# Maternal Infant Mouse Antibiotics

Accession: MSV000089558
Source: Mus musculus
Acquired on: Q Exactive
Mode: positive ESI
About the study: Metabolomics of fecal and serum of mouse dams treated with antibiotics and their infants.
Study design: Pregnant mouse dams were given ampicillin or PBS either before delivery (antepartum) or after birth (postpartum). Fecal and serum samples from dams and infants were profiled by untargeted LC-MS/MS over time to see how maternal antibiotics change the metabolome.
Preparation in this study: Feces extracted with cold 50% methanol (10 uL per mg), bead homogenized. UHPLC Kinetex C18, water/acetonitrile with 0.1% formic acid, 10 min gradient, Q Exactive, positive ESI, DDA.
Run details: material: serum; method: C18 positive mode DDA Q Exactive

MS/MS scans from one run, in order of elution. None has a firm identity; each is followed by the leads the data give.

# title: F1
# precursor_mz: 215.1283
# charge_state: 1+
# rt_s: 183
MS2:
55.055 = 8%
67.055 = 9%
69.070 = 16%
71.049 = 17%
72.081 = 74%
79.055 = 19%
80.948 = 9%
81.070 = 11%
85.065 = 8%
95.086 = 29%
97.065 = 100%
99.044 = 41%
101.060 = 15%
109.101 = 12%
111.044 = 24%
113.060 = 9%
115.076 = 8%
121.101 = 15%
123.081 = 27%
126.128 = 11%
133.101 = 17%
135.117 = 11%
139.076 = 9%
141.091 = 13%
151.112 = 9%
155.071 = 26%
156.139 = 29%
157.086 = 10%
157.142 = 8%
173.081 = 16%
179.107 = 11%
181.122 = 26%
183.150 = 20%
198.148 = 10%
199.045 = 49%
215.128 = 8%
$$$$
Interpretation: C11H19O4+; most likely C11H18O4 as [M+H]+. No structure assigned. Estimated probability 0.78.
Assigned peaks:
- 215.128 C11H19O4+ precursor
- 179.107 C11H15O2+ (2 H2O lost)
- 173.081 C8H13O4+ (C3H6 lost)
- 157.086 C8H13O3+ (C3H6O lost)
- 155.071 C8H11O3+ (C3H8O lost)
- 151.112 C10H15O+ (CH2O2 + H2O lost)
- 141.091 C8H13O2+ (C3H6O2 lost)
- 139.076 C8H11O2+ (C3H8O2 lost)
- 135.117 C10H15+ (CH4O4 lost)
- 133.101 C10H13+ (CH6O4 lost)
- 123.081 C8H11O+ (C3H8O3 lost)
- 121.101 C9H13+ (C2H6O4 lost)
- 115.076 C6H11O2+
- 113.060 C6H9O2+
- 111.044 C6H7O2+
- 109.101 C8H13+
- 101.060 C5H9O2+
- 99.044 C5H7O2+
- 97.065 C6H9O+
- 95.086 C7H11+
- 85.065 C5H9O+
- 81.070 C6H9+
- 79.055 C6H7+
- 71.049 C4H7O+
- 69.070 C5H9+
- 67.055 C5H7+
- 55.055 C4H7+

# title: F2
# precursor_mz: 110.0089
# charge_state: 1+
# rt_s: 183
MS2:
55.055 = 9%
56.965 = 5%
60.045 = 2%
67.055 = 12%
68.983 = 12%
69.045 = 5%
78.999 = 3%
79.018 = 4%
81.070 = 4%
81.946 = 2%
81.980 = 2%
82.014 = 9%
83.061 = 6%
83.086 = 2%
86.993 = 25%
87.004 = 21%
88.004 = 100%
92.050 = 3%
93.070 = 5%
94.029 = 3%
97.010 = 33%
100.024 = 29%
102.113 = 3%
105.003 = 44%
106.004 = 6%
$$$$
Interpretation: Likely magnesium adduct ion: MgC3H4NO2+. This scan alone may not settle the call. Estimated probability 0.87.

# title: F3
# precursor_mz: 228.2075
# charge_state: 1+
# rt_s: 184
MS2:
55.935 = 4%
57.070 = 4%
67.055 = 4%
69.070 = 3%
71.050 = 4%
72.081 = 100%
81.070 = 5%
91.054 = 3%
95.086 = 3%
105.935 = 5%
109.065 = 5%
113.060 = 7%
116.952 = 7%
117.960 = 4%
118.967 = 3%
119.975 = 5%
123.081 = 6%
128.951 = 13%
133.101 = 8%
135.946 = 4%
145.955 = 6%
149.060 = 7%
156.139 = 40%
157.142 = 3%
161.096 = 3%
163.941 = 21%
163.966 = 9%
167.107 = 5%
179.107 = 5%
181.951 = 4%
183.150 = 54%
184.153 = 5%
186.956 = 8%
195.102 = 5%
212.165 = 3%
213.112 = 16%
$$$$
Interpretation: Tentative composition C12H26N3O+. This spectrum alone may not be enough to confirm it. Estimated probability 0.77.
Assigned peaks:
- 183.150 C10H19N2O+ (C2H7N lost)
- 156.139 C9H18NO+ (C3H8N2 lost)
- 123.081 C8H11O+
- 109.065 C7H9O+
- 81.070 C6H9+
- 72.081 C4H10N+

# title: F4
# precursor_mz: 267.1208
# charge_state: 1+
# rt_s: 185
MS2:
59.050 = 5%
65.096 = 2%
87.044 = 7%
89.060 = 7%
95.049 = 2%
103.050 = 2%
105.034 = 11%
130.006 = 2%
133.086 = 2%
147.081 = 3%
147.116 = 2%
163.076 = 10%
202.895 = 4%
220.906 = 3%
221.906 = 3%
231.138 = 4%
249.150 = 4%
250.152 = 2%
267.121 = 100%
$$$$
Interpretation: Tentative composition C12H20NaO5+. Another ion of the same compound would help confirm this. Estimated probability 0.56.
Assigned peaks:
- 267.121 C12H20NaO5+ precursor
- 163.076 C10H11O2+
- 147.116 C11H15+
- 147.081 C10H11O+
- 133.086 C6H13O3+
- 105.034 C7H5O+
- 95.049 C6H7O+
- 89.060 C4H9O2+
- 87.044 C4H7O2+
- 59.050 C3H7O+

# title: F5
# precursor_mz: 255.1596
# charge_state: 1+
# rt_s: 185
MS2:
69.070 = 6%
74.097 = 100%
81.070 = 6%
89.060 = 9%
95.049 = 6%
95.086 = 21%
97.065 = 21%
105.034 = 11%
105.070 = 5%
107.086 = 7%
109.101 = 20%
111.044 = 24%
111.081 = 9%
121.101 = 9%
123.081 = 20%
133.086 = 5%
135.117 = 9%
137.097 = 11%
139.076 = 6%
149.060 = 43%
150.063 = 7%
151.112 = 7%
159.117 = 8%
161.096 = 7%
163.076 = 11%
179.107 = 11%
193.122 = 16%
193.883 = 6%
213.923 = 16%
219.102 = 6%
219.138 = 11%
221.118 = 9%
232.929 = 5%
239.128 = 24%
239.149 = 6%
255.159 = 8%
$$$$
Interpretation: C14H23O4+; most likely C14H22O4 as [M+H]+. No structure assigned. Estimated probability 0.76.
Assigned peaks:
- 255.159 C14H23O4+ precursor
- 239.128 C13H19O4+ (CH4 lost)
- 221.118 C13H17O3+ (CH6O lost)
- 219.138 C14H19O2+ (2 H2O lost)
- 193.122 C12H17O2+ (C2H6O2 lost)
- 179.107 C11H15O2+ (C3H8O2 lost)
- 161.096 C11H13O+ (C3H10O3 lost)
- 159.117 C12H15+ (C2H8O4 lost)
- 151.112 C10H15O+
- 139.076 C8H11O2+
- 137.097 C9H13O+
- 135.117 C10H15+
- 123.081 C8H11O+
- 121.101 C9H13+
- 111.081 C7H11O+
- 111.044 C6H7O2+
- 109.101 C8H13+
- 107.086 C8H11+
- 105.070 C8H9+
- 105.034 C7H5O+
- 97.065 C6H9O+
- 95.086 C7H11+
- 95.049 C6H7O+
- 81.070 C6H9+
- 69.070 C5H9+

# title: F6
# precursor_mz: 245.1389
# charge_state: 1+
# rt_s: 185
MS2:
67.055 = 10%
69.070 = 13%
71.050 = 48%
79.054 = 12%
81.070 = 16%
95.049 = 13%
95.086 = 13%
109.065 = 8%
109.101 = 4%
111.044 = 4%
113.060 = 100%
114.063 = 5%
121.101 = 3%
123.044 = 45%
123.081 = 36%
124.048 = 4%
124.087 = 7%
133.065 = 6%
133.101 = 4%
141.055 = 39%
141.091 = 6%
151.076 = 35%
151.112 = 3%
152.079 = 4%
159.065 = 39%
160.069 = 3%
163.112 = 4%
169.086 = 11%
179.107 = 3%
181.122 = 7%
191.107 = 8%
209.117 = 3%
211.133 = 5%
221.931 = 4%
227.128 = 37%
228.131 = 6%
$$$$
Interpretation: C12H21O5+; most likely C12H20O5 as [M+H]+. No structure assigned. Estimated probability 0.87.
Assigned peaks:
- 227.128 C12H19O4+ (H2O lost)
- 191.107 C12H15O2+ (3 H2O lost)
- 181.122 C11H17O2+ (CH2O2 + H2O lost)
- 169.086 C9H13O3+ (C3H8O2 lost)
- 163.112 C11H15O+ (CH6O4 lost)
- 159.065 C7H11O4+ (C5H10O lost)
- 151.076 C9H11O2+ (C3H10O3 lost)
- 141.091 C8H13O2+
- 141.055 C7H9O3+
- 133.065 C9H9O+
- 123.081 C8H11O+
- 123.044 C7H7O2+
- 113.060 C6H9O2+
- 111.044 C6H7O2+
- 109.101 C8H13+
- 109.065 C7H9O+
- 95.086 C7H11+
- 95.049 C6H7O+
- 81.070 C6H9+
- 79.054 C6H7+
- 71.050 C4H7O+
- 69.070 C5H9+
- 67.055 C5H7+

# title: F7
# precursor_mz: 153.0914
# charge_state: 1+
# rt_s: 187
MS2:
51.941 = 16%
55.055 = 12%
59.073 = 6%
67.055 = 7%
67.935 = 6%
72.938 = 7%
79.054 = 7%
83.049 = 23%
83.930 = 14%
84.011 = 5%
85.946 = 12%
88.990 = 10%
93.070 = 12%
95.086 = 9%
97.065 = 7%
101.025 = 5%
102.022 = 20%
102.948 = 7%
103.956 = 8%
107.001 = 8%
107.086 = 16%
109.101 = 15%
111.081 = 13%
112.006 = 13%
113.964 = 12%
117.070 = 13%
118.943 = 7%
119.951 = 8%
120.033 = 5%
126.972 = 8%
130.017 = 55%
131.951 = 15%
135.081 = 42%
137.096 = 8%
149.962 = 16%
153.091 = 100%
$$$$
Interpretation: C9H13O2+; most likely C9H12O2 as [M+H]+. No structure assigned.

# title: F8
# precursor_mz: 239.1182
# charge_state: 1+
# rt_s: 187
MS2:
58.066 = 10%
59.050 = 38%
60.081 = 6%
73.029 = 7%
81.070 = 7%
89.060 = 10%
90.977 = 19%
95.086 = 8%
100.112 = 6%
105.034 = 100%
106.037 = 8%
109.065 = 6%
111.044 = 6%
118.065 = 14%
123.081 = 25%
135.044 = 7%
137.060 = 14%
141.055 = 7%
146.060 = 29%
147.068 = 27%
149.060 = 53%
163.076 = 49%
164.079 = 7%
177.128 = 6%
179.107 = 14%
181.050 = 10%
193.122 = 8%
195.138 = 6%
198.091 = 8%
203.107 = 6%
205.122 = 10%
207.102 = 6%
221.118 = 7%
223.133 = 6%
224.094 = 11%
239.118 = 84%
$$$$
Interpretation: Tentative composition C15H15N2O+. Another ion of the same compound would help confirm this. Estimated probability 0.63.
Assigned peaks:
- 239.118 C15H15N2O+ precursor
- 224.094 C14H12N2O+•
- 198.091 C13H12NO+ (C2H3N lost)
- 147.068 C9H9NO+•
- 146.060 C9H8NO+ (C6H7N lost)
- 123.081 C8H11O+
- 118.065 C8H8N+
- 109.065 C7H9O+
- 105.034 C7H5O+
- 95.086 C7H11+
- 81.070 C6H9+
- 59.050 C3H7O+
- 58.066 C3H8N+

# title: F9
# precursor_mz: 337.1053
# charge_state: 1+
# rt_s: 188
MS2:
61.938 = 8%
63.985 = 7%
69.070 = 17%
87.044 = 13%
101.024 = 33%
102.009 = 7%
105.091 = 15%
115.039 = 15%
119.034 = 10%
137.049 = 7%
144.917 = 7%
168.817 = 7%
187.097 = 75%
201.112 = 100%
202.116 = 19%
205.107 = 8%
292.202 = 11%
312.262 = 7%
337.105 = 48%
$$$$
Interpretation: Tentative composition C18H18NaO5+. This scan alone may not settle the call.

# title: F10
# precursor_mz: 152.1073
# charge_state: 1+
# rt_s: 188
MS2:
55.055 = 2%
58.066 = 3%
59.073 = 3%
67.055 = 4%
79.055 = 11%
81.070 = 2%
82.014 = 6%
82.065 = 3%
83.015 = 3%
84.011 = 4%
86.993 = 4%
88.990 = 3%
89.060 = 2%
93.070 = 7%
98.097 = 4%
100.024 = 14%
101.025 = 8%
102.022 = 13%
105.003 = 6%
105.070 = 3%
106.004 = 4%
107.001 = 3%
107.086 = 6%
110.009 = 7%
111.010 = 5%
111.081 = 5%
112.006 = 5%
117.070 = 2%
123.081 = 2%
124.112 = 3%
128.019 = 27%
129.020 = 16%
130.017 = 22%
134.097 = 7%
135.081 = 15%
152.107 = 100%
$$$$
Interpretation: Tentative composition C9H14NO+. This spectrum alone may not be enough to confirm it.

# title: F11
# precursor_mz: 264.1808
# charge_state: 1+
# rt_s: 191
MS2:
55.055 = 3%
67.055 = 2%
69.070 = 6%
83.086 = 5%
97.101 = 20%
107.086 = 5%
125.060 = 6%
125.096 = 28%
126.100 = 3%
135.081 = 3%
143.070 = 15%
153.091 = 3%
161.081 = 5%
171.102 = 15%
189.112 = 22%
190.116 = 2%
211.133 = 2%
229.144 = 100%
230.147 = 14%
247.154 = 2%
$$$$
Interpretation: Tentatively 9-(3-hydroxypropoxy)-9-oxononanoic acid, O=C(O)CCCCCCCC(=O)OCCCO or a related isomer (C12H22O5, [M+NH4]+). Estimated probability 0.52.
Assigned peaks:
- 229.144 C12H21O4+ (H2O + NH3 lost)
- 189.112 C9H17O4+ (C3H9NO lost)
- 171.102 C9H15O3+ (C3H11NO2 lost)
- 161.081 C7H13O4+
- 143.070 C7H11O3+
- 125.096 C8H13O+
- 125.060 C7H9O2+
- 107.086 C8H11+
- 97.101 C7H13+
- 83.086 C6H11+
- 69.070 C5H9+
Candidates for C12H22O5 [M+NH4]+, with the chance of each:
- 9-(3-hydroxypropoxy)-9-oxononanoic acid, O=C(O)CCCCCCCC(=O)OCCCO, p=31%
- 9-(2-hydroxypropoxy)-9-oxononanoic acid, CC(O)COC(=O)CCCCCCCC(=O)O, p=19%
- something else, p=50%

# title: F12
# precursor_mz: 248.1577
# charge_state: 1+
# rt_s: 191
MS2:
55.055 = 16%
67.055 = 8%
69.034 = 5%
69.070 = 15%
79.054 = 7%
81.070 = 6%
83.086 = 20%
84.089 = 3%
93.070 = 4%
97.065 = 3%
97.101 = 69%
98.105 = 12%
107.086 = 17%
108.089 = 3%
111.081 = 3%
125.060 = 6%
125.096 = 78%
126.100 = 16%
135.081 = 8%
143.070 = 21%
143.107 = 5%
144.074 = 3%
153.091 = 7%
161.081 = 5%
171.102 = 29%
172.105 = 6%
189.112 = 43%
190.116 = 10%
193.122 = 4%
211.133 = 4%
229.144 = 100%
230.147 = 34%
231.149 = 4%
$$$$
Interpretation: C12H23O5+; most likely C12H22O5 as [M+H]+. No structure assigned. What was isolated is the M+1 isotope of that ion. Estimated probability 0.73.

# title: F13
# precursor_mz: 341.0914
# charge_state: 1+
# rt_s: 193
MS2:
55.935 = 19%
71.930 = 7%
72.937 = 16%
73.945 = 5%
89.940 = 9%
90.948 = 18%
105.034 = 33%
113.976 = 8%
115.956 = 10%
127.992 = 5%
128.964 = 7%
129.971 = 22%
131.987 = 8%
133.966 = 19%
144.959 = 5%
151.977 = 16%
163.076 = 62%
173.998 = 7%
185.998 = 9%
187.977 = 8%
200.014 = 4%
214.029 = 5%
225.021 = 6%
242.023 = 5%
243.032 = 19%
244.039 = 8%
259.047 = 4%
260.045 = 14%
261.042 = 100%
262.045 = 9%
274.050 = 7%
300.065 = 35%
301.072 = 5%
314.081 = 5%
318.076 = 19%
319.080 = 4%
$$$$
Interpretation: Likely iron adduct ion: FeC14H23NO5+. This scan alone may not settle the call. Estimated probability 0.83.

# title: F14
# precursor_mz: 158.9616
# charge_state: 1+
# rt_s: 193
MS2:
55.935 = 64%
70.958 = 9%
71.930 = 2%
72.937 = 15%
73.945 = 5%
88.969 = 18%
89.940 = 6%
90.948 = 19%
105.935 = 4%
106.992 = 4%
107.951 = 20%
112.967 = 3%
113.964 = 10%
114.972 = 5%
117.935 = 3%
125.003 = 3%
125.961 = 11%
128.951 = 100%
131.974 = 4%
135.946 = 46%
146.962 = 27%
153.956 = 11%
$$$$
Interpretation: Likely inorganic or metal-containing ion. Estimated probability 0.80.

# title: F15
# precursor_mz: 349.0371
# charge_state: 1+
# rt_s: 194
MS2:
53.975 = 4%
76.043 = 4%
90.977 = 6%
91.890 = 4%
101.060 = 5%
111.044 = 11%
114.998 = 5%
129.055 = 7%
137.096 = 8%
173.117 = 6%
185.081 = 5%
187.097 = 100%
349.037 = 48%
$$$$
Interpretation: Composition C12H14KN4O4S+; not identified further. Another ion of the same compound would help confirm this.
